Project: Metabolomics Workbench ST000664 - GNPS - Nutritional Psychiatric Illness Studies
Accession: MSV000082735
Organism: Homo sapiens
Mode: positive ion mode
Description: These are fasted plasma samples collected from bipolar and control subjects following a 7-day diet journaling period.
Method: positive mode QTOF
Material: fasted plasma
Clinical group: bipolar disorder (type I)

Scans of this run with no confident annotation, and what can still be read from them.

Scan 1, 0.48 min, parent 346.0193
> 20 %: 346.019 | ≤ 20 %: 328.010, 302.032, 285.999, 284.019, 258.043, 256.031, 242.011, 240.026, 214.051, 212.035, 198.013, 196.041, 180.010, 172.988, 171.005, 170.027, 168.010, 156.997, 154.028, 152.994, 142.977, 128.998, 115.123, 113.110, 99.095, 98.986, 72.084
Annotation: Precursor loses H2O to 328.010, CO2 to 302.032, C2H4O2 to 285.999. Fragments with one fitting formula: 115.123 C6H15N2+.

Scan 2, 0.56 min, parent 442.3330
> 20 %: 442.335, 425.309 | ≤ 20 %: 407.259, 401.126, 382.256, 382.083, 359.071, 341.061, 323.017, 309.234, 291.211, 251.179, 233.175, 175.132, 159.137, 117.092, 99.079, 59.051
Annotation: Precursor loses NH3 to 425.309. Fragments with one fitting formula: 117.092 C6H13O2+.

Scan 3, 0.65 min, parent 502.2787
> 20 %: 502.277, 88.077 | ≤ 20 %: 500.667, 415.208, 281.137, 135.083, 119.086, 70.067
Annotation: Fragments with one fitting formula: 119.086 C9H11+, 88.077 C4H10NO+.
